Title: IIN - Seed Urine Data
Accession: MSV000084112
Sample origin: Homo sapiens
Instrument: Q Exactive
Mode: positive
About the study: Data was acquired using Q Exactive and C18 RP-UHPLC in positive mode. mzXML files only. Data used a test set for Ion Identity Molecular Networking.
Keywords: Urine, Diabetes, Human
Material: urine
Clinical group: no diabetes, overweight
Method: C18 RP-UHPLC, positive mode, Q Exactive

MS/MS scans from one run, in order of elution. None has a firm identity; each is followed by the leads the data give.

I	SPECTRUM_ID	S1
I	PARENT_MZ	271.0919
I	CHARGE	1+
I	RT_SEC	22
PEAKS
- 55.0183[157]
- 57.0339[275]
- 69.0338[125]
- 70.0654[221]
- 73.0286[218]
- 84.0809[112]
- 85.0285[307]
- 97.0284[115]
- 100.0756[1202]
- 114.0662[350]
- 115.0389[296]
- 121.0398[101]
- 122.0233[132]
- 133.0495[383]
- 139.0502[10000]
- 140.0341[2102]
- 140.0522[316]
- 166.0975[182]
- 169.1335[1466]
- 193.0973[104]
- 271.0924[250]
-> Assigned ions: 140.0341 C6H6NO3+, 139.0502 C6H7N2O2+, 100.0756 C5H10NO+. Ion C11H15N2O6+, likely [M+H]+ of C11H14N2O6; structure open.
Candidates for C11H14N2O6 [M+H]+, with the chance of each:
- 0.14 1 Beta-ribofuranosylpyridin-4-one 3-carboxamide, NC(=O)c1cn(C2OC(CO)C(O)C2O)ccc1=O
- 0.06 NC(=O)c1cccn(C2OC(CO)C(O)C2O)c1=O
- 0.80 something else

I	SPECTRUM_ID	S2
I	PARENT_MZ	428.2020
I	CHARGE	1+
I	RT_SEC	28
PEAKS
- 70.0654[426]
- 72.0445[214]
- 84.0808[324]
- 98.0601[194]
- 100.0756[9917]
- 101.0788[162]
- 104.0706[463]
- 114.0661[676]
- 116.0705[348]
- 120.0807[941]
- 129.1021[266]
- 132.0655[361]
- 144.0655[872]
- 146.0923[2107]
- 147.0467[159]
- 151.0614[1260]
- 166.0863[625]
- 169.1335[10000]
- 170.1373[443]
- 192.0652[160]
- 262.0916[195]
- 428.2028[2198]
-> Ranked ion formulas (unconfirmed): C19H30N3O8+ (score 0.35, explains 88%). Small ions: 169.1335 C9H17N2O+, 151.0614 C6H7N4O+, 146.0923 C5H12N3O2+, 144.0655 C6H10NO3+, 120.0807 C8H10N+, 114.0661 C4H8N3O+, 100.0756 C5H10NO+.

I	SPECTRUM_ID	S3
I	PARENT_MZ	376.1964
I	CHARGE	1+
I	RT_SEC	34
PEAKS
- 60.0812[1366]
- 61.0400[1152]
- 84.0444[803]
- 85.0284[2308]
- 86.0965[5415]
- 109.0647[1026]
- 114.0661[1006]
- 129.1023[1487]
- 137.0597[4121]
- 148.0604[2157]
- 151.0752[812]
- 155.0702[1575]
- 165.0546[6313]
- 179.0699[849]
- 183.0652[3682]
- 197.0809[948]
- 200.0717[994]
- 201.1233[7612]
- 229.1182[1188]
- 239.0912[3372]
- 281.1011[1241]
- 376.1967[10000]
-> Small ions: 155.0702 C8H11O3+, 129.1023 C6H13N2O+, 114.0661 C4H8N3O+, 109.0647 C7H9O+, 86.0965 C5H12N+, 85.0284 C4H5O2+, 84.0444 C4H6NO+, 60.0812 C3H10N+.

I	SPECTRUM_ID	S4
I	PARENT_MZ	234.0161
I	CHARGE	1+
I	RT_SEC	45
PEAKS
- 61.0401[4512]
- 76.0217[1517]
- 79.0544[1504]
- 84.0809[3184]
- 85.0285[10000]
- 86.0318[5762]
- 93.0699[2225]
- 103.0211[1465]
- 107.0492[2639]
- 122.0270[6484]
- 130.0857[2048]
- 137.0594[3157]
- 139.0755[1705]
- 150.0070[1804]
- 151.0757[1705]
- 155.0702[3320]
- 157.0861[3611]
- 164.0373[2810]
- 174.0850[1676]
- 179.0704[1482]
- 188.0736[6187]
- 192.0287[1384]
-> Small ions: 85.0285 C4H5O2+, 79.0544 C6H7+.

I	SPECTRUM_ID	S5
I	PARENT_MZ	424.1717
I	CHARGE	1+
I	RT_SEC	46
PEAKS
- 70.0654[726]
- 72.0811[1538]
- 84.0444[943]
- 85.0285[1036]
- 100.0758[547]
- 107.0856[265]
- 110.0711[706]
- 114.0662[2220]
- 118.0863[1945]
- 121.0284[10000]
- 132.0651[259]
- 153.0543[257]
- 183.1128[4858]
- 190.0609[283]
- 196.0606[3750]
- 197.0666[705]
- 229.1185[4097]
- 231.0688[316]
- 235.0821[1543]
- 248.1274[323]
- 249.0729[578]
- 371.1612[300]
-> Ranked ion formulas (unconfirmed): C19H26N3O8+ (score 0.31, explains 91%). Small ions: 118.0863 C5H12NO2+, 114.0662 C4H8N3O+, 110.0711 C5H8N3+, 100.0758 C5H10NO+, 85.0285 C4H5O2+, 84.0444 C4H6NO+, 72.0811 C4H10N+, 70.0654 C4H8N+.

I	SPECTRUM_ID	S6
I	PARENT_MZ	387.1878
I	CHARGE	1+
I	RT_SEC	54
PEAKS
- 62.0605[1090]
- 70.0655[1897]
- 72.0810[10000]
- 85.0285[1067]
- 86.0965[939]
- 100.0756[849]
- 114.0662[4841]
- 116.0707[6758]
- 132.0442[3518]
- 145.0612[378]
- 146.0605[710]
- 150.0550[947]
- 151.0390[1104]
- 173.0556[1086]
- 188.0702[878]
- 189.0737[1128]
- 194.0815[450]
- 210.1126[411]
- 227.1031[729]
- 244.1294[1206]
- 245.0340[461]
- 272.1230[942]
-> Small ions: 173.0556 C6H9N2O4+, 116.0707 C5H10NO2+, 114.0662 C4H8N3O+, 86.0965 C5H12N+, 85.0285 C4H5O2+, 72.0810 C4H10N+, 70.0655 C4H8N+, 62.0605 C2H8NO+.

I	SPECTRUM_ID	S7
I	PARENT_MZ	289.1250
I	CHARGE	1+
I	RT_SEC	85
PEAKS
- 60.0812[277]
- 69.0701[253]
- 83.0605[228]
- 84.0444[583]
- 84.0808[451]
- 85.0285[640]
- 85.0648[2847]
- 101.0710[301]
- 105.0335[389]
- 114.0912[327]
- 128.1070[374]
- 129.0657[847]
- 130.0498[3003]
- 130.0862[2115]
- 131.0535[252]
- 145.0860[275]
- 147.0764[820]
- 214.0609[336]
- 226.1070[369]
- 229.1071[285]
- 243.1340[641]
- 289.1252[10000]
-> Small ions: 145.0860 C7H13O3+, 129.0657 C5H9N2O2+, 85.0648 C5H9O+, 85.0285 C4H5O2+, 84.0808 C5H10N+, 84.0444 C4H6NO+, 69.0701 C5H9+, 60.0812 C3H10N+.

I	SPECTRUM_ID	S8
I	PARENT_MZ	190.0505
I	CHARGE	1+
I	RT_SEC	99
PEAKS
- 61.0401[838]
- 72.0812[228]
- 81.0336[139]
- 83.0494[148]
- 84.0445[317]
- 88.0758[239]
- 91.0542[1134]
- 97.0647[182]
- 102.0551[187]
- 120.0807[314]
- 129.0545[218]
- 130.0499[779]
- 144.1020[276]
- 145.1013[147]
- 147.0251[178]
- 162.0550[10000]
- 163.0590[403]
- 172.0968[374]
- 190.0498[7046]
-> Fragments: 162.0550 C9H8NO2+, 91.0542 C7H7+. Ion C10H8NO3+, likely [M+H]+ of C10H7NO3; structure open.
Candidates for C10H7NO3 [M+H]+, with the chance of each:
- 0.36 Kynurenic acid, O=C(O)c1cc(=O)c2ccccc2[nH]1
- 0.04 8-hydroxy-2-quinolinecarboxylic acid, O=C(O)c1ccc2cccc(O)c2n1
- 0.60 something else

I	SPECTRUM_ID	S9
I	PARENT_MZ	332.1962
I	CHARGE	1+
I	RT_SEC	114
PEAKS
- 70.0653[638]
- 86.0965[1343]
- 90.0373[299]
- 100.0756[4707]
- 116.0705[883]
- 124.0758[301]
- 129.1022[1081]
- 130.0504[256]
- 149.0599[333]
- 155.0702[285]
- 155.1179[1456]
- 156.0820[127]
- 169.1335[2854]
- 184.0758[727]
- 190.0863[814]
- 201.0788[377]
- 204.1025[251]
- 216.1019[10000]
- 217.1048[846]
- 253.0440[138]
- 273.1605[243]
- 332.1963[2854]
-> Assigned ions: 216.1019 C13H14NO2+, 169.1335 C9H17N2O+, 100.0756 C5H10NO+. Ion C18H26N3O3+, likely [M+H]+ of C18H25N3O3; structure open.

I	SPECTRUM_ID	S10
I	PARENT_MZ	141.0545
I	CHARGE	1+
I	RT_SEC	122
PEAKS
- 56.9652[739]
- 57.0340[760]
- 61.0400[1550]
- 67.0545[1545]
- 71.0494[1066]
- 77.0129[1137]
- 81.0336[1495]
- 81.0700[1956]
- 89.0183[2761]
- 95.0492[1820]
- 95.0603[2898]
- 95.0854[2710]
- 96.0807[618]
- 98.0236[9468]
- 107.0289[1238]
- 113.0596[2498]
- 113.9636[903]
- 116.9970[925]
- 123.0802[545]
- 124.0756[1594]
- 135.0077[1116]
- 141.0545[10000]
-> Fragment formulas: 113.0596 C6H9O2+, 95.0492 C6H7O+. Best ion formula, uncertain: C7H9O3+. Some main peaks are unassigned, so the spectrum may be mixed.

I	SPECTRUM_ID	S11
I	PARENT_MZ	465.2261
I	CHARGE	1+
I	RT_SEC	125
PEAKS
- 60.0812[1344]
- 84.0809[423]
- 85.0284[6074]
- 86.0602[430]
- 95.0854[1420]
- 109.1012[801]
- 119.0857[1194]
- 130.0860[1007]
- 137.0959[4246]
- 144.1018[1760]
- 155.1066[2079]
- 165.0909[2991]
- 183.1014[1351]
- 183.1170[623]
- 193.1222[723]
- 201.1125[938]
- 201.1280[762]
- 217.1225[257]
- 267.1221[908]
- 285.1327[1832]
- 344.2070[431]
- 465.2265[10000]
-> Ranked ion formulas (unconfirmed): C20H37N2O8S+ (score 0.59, explains 100%). Assuming C20H37N2O8S+: fragments: 165.0909 C10H13O2+, 137.0959 C9H13O+, 85.0284 C4H5O2+.

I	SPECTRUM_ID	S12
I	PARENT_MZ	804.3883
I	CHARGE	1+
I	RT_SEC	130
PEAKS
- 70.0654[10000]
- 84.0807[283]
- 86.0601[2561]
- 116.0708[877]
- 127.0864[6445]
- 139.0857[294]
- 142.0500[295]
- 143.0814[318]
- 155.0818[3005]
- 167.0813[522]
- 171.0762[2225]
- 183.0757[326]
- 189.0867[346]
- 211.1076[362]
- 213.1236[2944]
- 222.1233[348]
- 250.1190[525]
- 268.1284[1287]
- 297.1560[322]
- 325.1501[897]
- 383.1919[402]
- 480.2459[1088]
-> Small ions: 171.0762 C7H11N2O3+, 167.0813 C8H11N2O2+, 155.0818 C7H11N2O2+, 127.0864 C6H11N2O+, 116.0708 C5H10NO2+, 86.0601 C4H8NO+, 70.0654 C4H8N+.

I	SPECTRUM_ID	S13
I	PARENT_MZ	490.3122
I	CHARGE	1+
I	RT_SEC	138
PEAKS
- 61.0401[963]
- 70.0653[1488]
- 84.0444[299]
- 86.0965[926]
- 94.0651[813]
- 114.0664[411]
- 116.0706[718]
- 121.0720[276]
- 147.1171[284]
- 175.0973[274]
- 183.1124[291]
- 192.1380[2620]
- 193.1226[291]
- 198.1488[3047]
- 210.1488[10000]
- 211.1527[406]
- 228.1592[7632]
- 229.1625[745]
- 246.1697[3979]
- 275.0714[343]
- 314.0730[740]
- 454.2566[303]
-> Ranked ion formulas (unconfirmed): C23H44N3O8+ (score 0.30, explains 84%). Small ions: 116.0706 C5H10NO2+, 94.0651 C6H8N+, 86.0965 C5H12N+, 70.0653 C4H8N+.

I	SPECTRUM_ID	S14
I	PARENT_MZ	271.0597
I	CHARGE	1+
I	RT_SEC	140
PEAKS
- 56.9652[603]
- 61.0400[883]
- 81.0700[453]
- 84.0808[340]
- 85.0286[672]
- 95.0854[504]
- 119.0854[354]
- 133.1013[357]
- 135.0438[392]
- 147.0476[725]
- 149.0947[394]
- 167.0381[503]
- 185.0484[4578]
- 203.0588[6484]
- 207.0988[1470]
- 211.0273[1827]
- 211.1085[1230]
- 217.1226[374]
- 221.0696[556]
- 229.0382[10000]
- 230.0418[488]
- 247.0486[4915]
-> Small ions: 85.0286 C4H5O2+.

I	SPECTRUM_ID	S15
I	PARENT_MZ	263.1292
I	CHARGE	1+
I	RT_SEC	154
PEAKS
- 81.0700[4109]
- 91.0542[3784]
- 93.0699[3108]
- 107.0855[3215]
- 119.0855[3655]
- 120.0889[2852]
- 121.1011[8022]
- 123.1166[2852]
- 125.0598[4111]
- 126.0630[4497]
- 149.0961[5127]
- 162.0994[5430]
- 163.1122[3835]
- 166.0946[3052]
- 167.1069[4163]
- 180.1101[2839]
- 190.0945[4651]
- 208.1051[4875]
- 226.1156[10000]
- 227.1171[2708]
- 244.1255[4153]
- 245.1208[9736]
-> Small ions: 167.1069 C10H15O2+, 163.1122 C11H15O+, 149.0961 C10H13O+, 125.0598 C7H9O2+, 121.1011 C9H13+, 119.0855 C9H11+, 91.0542 C7H7+, 81.0700 C6H9+.

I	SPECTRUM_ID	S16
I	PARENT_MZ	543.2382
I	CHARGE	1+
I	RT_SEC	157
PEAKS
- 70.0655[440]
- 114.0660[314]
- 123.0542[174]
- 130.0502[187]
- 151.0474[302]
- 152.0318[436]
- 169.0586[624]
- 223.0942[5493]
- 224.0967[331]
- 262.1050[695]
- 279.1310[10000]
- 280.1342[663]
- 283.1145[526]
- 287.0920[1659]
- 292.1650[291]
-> Best ion formula, uncertain: C24H40NaO12+. A better scan would help confirm this. Some main peaks are unassigned, so the spectrum may be mixed.

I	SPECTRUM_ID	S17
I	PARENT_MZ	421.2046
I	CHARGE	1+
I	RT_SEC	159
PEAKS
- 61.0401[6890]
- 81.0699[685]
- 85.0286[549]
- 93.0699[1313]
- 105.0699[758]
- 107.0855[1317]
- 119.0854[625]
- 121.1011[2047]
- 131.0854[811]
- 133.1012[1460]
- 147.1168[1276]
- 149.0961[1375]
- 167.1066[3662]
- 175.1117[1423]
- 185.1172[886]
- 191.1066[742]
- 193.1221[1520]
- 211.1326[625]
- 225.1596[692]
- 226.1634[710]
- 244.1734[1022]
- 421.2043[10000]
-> Best ion formula, uncertain: C19H33O10+. This ion alone may not settle the call.

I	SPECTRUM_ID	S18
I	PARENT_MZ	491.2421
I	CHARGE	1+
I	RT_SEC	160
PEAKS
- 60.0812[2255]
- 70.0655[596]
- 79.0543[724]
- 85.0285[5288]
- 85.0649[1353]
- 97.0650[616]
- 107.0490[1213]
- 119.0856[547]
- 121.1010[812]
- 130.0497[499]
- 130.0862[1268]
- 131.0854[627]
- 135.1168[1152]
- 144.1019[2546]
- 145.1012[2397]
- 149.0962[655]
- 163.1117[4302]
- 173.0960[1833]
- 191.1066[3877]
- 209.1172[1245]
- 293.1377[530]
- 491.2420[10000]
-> Ranked ion formulas (unconfirmed): C22H39N2O8S+ (score 0.12, explains 100%). Small ions: 163.1117 C11H15O+, 145.1012 C11H13+, 144.1019 C7H14NO2+, 130.0862 C6H12NO2+, 107.0490 C7H7O+, 85.0649 C5H9O+, 85.0285 C4H5O2+, 60.0812 C3H10N+.

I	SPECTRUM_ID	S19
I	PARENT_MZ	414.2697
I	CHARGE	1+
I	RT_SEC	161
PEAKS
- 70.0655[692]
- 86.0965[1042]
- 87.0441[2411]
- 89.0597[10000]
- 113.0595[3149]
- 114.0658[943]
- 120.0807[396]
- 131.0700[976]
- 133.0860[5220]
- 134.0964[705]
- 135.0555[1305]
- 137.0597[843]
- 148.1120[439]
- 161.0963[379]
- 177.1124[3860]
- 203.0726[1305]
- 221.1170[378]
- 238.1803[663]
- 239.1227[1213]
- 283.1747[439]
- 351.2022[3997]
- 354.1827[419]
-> Best ion formula, uncertain: C18H40NO9+. This ion alone may not settle the call.

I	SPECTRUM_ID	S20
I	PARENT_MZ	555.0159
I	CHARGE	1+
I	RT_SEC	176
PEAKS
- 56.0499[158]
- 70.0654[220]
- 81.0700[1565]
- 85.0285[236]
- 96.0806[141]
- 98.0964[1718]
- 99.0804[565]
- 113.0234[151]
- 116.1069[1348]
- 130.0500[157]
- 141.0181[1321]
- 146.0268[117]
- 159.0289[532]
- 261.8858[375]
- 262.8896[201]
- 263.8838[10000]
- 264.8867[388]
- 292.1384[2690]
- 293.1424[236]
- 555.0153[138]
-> Small ions: 159.0289 C6H7O5+, 116.1069 C6H14NO+, 99.0804 C6H11O+, 98.0964 C6H12N+, 81.0700 C6H9+.

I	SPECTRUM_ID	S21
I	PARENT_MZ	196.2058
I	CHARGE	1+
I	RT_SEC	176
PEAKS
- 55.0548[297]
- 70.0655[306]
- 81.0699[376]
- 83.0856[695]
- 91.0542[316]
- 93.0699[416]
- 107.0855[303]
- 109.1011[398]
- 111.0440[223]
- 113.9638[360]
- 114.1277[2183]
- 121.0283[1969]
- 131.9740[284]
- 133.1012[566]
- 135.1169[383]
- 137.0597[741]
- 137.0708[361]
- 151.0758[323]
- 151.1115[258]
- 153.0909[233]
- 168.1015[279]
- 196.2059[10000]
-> Assigned ions: 114.1277 C7H16N+, 83.0856 C6H11+. [M+H]+ of C13H25N; probably N,N-Dicyclohexylmethylamine, CN(C1CCCCC1)C1CCCCC1 or a near isomer.

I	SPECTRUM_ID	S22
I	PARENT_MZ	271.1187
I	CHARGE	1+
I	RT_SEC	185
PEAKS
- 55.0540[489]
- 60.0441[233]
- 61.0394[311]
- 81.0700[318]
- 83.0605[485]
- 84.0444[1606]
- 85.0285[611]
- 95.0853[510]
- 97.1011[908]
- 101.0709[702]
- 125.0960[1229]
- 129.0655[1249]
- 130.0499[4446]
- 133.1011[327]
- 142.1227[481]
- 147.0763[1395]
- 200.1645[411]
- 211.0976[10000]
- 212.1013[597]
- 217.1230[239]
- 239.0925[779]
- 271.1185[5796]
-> Losses from the precursor: C2H4O2 to 211.0976. Small ions: 147.0763 C5H11N2O3+, 129.0655 C5H9N2O2+, 125.0960 C8H13O+, 101.0709 C4H9N2O+, 97.1011 C7H13+, 95.0853 C7H11+, 85.0285 C4H5O2+, 84.0444 C4H6NO+.
